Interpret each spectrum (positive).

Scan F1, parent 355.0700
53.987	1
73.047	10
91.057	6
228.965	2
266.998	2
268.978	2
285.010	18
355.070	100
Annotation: Likely siloxane background ion. RT = 26.5 min Energy setting: 23.

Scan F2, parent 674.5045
177.112	28	C8H17O4+
202.078	100	C16H10+•
280.109	23
444.778	24
648.501	24
657.474	50
674.503	45	C33H72NO12+ precursor
Annotation: Likely formula C33H68O12 ([M+NH4]+, ion C33H72NO12+). Class: Organooxygen compounds. This scan alone may not settle the call. RT = 26.4 min Energy setting: 23.
Ranked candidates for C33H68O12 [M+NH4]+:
  CCCCCCCCCCCOCCOCCOCCOCCOCCOCCOCCOCCOCCOCCOCCO (0.46)
  other (0.54)

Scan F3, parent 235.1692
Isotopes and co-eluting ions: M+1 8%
135.081	2	C9H11O+ (C6H12O lost)
179.106	2	C11H15O2+ (C4H8 lost)
228.966	2
235.169	100	C15H23O2+ precursor
Annotation: Tentative composition C15H23O2+. RT = 26.4 min Energy setting: 23.

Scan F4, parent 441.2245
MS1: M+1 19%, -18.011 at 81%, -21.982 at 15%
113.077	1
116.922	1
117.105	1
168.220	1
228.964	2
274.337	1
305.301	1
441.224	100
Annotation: Tentative composition C24H34NaO6+. Another ion of the same compound would help confirm this. RT = 26.5 min Energy setting: 23.

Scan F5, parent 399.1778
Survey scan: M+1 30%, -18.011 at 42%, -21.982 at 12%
83.032	1
185.016	1
202.078	7	C16H10+•
203.083	1
228.967	3
277.924	1
399.178	100	C21H28NaO6+ precursor
Annotation: Tentative composition C21H28NaO6+. This scan alone may not settle the call. RT = 26.5 min Energy setting: 23.

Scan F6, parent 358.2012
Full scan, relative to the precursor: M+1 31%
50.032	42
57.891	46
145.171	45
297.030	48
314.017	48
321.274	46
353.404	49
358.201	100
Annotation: The ion is C21H28NO4+. This scan alone may not settle the call. RT = 26.5 min Energy setting: 23.

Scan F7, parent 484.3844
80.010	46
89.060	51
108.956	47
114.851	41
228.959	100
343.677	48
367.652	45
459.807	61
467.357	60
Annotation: Tentative composition C24H54NO8+. This scan alone may not settle the call. The spectrum may be mixed. RT = 26.4 min Energy setting: 23.

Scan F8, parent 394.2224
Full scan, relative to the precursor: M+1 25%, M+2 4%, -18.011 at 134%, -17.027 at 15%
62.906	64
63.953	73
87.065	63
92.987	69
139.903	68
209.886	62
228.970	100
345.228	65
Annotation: Tentative composition C21H32NO6+. Another ion of the same compound would help confirm this. Some main peaks are unassigned, so the spectrum may be mixed. RT = 26.5 min Energy setting: 23.

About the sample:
Organism: Homo sapiens
MS platform: Thermo Orbitrap Exploris 240
Study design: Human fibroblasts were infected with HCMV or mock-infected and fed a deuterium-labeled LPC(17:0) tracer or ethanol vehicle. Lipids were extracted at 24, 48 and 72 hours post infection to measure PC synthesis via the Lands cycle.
This injection: material: cultured fibroblast cells; strain: HFF-hTERT fibroblasts; treatment: HCMV infection (TB40/E-GFP); time: 24 hours post infection; chromatography: Reversed phase; Phenomenex Kinetex C18 (100 x 2.1mm,2.6um)
Data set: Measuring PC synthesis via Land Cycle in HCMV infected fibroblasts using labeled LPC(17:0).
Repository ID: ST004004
